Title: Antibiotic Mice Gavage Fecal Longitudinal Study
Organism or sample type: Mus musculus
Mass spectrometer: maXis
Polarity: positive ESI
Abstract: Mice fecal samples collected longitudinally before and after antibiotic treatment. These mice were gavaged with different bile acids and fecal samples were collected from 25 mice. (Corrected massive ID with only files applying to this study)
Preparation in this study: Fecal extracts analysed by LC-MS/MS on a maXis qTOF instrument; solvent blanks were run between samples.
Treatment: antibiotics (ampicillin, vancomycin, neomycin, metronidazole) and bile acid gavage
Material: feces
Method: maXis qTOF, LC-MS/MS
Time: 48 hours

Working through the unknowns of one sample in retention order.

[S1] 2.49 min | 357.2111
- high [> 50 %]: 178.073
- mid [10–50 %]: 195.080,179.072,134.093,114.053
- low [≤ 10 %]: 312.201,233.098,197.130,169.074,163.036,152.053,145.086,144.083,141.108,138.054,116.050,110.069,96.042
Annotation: Small ions: 145.086 C7H13O3+, 116.050 C8H6N+. No formula scored well. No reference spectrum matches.

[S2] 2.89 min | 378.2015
- high [> 50 %]: 136.076 [C8H10NO+]
- mid [10–50 %]: 258.106,217.142,146.059
- low [≤ 10 %]: 294.076,275.138 [C15H19N2O3+],263.143,216.085,200.048,182.096 [C13H12N+],182.046,159.088,137.079,130.054,119.052,110.070,91.053,84.081 [C5H10N+]
Annotation: Ion formula probably C19H28N3O5+. Confidence 0.57.

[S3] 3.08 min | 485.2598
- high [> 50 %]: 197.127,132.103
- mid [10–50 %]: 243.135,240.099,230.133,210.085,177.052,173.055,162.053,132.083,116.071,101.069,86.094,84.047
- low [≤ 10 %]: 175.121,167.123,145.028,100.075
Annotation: Ion formula probably C22H37N4O8+.

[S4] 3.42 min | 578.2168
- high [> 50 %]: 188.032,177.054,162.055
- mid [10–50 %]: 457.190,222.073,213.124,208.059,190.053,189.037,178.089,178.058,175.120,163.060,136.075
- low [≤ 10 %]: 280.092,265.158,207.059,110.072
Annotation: Small ions: 163.060 C6H11O5+. No formula scored well. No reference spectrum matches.

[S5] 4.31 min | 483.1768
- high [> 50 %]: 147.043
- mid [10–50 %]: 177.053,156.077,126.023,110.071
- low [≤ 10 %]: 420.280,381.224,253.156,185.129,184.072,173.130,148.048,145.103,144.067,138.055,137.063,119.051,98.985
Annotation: Small ions: 156.077 C6H10N3O2+, 138.055 C7H8NO2+, 110.071 C5H8N3+. No formula scored well. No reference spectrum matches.

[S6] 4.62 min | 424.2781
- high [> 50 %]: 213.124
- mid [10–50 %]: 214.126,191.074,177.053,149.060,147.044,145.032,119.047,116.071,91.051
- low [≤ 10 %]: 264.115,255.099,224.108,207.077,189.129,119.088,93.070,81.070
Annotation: Small ions: 116.071 C5H10NO2+, 93.070 C7H9+, 81.070 C6H9+. No formula scored well. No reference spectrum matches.

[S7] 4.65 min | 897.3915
- high [> 50 %]: 177.052 [C8H7N3O2+•]
- mid [10–50 %]: 880.382,879.368,703.342 [C36H51N2O12+],590.279,589.251,480.257,441.187 [C20H29N2O9+],439.190,416.249 [C17H38NO10+],326.237,325.102,291.135 [C15H19N2O4+],213.125 [C13H15N3+•],207.067 [C12H7N4+]
- low [≤ 10 %]: 875.364,413.208 [C23H29N2O5+],292.137
Annotation: Ion formula probably C48H57N4O13+. Another ion of the same compound would help confirm this. Confidence 0.65.

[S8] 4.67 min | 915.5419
- high [> 50 %]: 326.232 [C18H32NO4+]
- mid [10–50 %]: 477.267 [C23H41O10+],455.318 [C32H41NO+•],442.289,327.236,309.227,308.222 [C18H30NO3+],263.138 [C14H19N2O3+],207.070,148.063 [C8H8N2O+•]
- low [≤ 10 %]: 460.296,458.277,295.228 [C18H31O3+],277.212 [C13H29N2O4+],190.052,177.055 [C10H9O3+],146.060 [C9H8NO+],132.104
Annotation: Ion formula probably C46H79N2O16+. Another ion of the same compound would help confirm this. Confidence 0.65.

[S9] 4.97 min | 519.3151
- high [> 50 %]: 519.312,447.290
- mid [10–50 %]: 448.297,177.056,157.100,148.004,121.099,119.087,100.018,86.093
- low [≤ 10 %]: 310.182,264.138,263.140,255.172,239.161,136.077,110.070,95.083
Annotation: Small ions: 157.100 C12H13+. No formula scored well. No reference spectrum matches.

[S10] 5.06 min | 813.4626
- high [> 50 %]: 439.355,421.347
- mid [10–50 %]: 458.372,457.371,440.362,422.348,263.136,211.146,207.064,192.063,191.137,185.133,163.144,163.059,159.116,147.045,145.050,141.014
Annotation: Composition C42H69O15+; not identified further. A better scan would help confirm this.

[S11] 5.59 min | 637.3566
- high [> 50 %]: 191.107 [C12H15O2+],151.074 [C9H11O2+]
- mid [10–50 %]: 635.383,217.087,205.122 [C13H17O2+],192.115 [C12H16O2+•],175.076 [C11H11O2+],165.093
- low [≤ 10 %]: 459.339,459.308,441.336 [C29H45O3+],425.305 [C28H41O3+],385.272 [C25H37O3+],291.096,219.132,185.130,149.132 [C11H17+],137.058
Annotation: Ion formula probably C34H53O11+. Another ion of the same compound would help confirm this. Confidence 0.67.

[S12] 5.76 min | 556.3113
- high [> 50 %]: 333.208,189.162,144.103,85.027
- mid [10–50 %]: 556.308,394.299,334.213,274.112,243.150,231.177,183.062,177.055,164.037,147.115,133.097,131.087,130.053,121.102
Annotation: Small ions: 133.097 C5H13N2O2+. No formula scored well. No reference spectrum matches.

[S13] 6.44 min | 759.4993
- high [> 50 %]: 391.247
- mid [10–50 %]: 392.253,184.072 [C9H12O4+•]
- low [≤ 10 %]: 520.333,140.071
Annotation: Ion formula probably C42H72NaO10+. A better scan would help confirm this. Confidence 0.74.

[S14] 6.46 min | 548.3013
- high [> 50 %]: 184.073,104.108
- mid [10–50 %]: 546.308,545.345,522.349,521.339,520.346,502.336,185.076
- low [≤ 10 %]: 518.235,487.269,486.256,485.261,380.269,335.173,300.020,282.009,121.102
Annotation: Small ions: 121.102 C9H13+. No formula scored well. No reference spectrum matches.

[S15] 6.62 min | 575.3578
- high [> 50 %]: 399.327 [C27H43O2+]
- mid [10–50 %]: 400.330,384.331,383.331 [C27H43O+],382.317,271.204,264.236,263.238,184.067,175.112 [C12H15O+],159.029 [C6H7O5+],151.111 [C10H15O+],147.118,145.103,141.019 [C6H5O4+],109.100,107.087
- low [≤ 10 %]: 199.148 [C15H19+]
Annotation: Ion formula probably C33H51O8+. Confidence 0.88.

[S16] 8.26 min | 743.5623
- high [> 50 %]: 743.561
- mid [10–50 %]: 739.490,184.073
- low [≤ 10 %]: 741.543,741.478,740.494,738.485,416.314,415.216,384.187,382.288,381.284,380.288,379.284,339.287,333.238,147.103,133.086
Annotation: Small ions: 133.086 C6H13O3+. No formula scored well. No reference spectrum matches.

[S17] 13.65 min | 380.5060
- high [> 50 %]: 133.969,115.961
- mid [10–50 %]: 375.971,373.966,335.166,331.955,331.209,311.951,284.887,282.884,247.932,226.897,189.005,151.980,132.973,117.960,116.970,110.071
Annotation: Likely inorganic or metal-containing ion. Confidence 0.65.
